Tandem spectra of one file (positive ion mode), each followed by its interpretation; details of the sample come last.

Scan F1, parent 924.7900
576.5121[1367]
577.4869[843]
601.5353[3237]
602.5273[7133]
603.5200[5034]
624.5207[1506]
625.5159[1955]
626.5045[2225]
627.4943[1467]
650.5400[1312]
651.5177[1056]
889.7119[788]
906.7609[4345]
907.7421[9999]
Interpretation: Tentative composition C59H104NO6+. What was isolated is the M+2 isotope of that ion. Observed at 27.0 min.

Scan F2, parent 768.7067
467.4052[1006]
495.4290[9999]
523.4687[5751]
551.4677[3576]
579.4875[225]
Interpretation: Ion formula C47H94NO6+; adduct and structure open. Observed at 27.1 min.

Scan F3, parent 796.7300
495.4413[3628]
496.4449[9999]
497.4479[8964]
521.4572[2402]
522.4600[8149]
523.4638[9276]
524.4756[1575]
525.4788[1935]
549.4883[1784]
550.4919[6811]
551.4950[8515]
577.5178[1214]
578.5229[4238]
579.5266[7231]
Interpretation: Tentative composition C49H96NO6+. What was isolated is the M+2 isotope of that ion. Observed at 27.1 min.

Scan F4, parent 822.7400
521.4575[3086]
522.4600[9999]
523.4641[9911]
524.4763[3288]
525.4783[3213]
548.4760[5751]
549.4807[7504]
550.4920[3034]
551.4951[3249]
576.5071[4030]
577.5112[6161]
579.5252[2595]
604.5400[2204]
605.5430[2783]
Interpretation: No confident match or formula. Observed at 27.1 min.

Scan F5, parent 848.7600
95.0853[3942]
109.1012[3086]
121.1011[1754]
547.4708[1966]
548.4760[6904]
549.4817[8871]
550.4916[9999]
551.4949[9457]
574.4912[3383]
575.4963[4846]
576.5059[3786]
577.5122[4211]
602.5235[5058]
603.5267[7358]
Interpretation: Ion formula C53H100NO6+; adduct and structure open. What was isolated is the M+2 isotope of that ion. Observed at 27.1 min.

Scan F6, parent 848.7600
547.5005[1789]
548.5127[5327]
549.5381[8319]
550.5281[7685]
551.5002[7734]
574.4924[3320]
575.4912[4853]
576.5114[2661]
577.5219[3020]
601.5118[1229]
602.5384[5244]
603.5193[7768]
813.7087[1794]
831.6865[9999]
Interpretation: Ion formula C53H100NO6+; adduct and structure open. What was isolated is the M+2 isotope of that ion. Observed at 27.1 min.

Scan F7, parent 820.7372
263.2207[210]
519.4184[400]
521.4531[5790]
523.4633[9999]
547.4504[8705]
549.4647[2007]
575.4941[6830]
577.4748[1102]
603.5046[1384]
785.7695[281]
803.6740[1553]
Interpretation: Ion formula C51H98NO6+; adduct and structure open. Observed at 27.2 min.

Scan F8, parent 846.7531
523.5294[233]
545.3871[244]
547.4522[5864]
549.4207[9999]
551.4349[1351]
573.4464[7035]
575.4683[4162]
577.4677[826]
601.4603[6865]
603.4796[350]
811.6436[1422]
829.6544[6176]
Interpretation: Tentative composition C53H100NO6+. Some main peaks are unassigned, so the spectrum may be mixed. Observed at 27.2 min.

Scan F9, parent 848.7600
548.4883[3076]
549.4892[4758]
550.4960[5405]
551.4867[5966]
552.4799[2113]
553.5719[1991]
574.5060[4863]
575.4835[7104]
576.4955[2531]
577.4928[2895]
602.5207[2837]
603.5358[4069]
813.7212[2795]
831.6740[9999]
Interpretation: Ion formula C53H100NO6+; adduct and structure open. What was isolated is the M+2 isotope of that ion. Observed at 27.3 min.

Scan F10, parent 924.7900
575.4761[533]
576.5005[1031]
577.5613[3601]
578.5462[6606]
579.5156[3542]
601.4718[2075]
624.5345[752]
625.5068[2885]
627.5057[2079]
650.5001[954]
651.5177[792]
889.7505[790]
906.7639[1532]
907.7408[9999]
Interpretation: Ion formula C59H104NO6+; adduct and structure open. What was isolated is the M+2 isotope of that ion. Observed at 27.3 min.

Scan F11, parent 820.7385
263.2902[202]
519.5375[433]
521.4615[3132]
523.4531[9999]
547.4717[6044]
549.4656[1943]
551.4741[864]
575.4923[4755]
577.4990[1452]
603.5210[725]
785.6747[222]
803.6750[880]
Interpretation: Ion formula C51H98NO6+; adduct and structure open. Observed at 27.3 min.

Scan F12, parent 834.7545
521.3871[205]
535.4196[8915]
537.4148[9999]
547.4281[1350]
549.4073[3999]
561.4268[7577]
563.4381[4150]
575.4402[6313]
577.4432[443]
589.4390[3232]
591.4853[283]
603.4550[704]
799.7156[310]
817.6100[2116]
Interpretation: Ion formula C52H100NO6+; adduct and structure open. A better scan would help confirm this. Some main peaks are unassigned, so the spectrum may be mixed. Observed at 27.3 min.

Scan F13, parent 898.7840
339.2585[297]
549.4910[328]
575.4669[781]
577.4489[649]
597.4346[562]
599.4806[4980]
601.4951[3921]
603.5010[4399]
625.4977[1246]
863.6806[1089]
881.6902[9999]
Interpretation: Tentative composition C57H104NO6+. A better scan would help confirm this. Some main peaks are unassigned, so the spectrum may be mixed. Observed at 27.4 min.

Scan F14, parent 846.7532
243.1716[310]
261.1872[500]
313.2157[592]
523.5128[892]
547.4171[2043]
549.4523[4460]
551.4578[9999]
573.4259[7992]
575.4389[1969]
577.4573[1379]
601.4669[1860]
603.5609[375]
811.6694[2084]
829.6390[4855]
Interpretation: Ion formula C53H100NO6+; adduct and structure open. A better scan would help confirm this. Some main peaks are unassigned, so the spectrum may be mixed. Observed at 27.4 min.

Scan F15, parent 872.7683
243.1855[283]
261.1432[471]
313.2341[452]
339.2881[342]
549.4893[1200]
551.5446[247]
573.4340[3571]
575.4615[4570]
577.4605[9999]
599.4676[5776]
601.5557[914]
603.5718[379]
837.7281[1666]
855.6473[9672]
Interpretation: Tentative composition C55H102NO6+. Some main peaks are unassigned, so the spectrum may be mixed. Observed at 27.4 min.

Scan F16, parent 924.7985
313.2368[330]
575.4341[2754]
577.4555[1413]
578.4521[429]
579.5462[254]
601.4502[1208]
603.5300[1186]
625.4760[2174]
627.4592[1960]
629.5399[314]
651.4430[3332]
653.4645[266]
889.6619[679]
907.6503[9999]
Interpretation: Tentative composition C59H106NO6+. Some main peaks are unassigned, so the spectrum may be mixed. Observed at 27.4 min.

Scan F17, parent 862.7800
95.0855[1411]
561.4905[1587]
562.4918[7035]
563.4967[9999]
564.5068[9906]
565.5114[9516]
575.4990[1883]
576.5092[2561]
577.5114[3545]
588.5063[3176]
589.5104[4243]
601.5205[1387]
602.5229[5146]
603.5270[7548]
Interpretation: Tentative composition C54H102NO6+. What was isolated is the M+2 isotope of that ion. Observed at 27.4 min.

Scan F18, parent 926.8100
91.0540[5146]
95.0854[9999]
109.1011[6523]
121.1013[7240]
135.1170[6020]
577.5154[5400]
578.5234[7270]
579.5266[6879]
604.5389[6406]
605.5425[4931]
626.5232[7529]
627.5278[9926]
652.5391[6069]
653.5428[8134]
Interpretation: Tentative composition C59H106NO6+. Observed at 27.4 min.

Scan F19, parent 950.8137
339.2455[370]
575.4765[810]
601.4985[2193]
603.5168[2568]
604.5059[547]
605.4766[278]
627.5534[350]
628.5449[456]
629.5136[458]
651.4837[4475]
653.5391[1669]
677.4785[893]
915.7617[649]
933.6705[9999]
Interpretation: Tentative composition C61H108NO6+. Some main peaks are unassigned, so the spectrum may be mixed. Observed at 27.5 min.

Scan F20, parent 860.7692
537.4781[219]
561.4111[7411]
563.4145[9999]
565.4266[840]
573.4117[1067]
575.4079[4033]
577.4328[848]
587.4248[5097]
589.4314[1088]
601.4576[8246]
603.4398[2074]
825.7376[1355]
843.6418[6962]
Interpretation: Tentative composition C54H102NO6+. Some main peaks are unassigned, so the spectrum may be mixed. Observed at 27.5 min.

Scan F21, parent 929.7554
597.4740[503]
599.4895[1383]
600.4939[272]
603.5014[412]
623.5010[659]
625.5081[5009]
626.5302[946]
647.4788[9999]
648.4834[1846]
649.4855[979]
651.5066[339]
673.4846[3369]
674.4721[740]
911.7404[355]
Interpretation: Ion formula C59H102NaO6+; adduct and structure open. A better scan would help confirm this. Some main peaks are unassigned, so the spectrum may be mixed. Observed at 27.5 min.

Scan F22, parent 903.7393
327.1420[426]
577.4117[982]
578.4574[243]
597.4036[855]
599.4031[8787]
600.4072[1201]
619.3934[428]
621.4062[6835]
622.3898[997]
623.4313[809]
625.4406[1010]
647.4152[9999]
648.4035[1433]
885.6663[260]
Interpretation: Ion formula C57H100NaO6+; adduct and structure open. A better scan would help confirm this. Some main peaks are unassigned, so the spectrum may be mixed. Observed at 27.5 min.

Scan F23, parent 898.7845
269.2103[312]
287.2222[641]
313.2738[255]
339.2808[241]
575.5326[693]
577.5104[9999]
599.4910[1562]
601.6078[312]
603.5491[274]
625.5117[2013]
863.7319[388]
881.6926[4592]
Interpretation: Ion formula C57H104NO6+; adduct and structure open. Observed at 27.5 min.

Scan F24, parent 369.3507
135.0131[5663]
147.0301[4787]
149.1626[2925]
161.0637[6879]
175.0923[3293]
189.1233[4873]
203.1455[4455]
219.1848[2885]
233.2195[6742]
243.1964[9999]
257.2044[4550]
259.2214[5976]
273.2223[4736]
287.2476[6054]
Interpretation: Ion formula C27H45+; adduct and structure open. A better scan would help confirm this. Some main peaks are unassigned, so the spectrum may be mixed. Observed at 27.5 min.

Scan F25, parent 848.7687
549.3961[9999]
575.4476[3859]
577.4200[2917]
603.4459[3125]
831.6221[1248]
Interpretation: Tentative composition C53H102NO6+. Some main peaks are unassigned, so the spectrum may be mixed. Observed at 27.5 min.

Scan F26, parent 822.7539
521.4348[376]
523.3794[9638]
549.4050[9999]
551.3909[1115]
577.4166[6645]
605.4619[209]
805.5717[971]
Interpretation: Tentative composition C51H100NO6+. A better scan would help confirm this. Some main peaks are unassigned, so the spectrum may be mixed. Observed at 27.6 min.

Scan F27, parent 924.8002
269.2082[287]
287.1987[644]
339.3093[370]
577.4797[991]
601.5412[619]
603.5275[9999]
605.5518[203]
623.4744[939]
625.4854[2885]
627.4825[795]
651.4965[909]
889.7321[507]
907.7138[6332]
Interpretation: Ion formula C59H106NO6+; adduct and structure open. Observed at 27.6 min.

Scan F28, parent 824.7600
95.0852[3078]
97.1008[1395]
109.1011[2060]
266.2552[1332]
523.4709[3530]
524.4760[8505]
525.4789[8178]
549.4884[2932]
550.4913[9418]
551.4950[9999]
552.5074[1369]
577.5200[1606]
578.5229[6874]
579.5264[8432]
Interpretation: Tentative composition C51H100NO6+. What was isolated is the M+2 isotope of that ion. Observed at 27.6 min.

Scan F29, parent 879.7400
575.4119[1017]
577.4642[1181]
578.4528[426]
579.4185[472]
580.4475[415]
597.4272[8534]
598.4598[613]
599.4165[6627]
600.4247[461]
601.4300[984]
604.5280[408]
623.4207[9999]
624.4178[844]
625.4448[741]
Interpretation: Ion formula C55H100NaO6+; adduct and structure open. A better scan would help confirm this. Some main peaks are unassigned, so the spectrum may be mixed. Observed at 27.6 min.

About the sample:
Species: Homo sapiens
Acquired on: LTQ Velos ETD
Method: LC-MS/MS lipidomics, positive mode
Clinical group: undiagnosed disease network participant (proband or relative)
Material: blood plasma
Study: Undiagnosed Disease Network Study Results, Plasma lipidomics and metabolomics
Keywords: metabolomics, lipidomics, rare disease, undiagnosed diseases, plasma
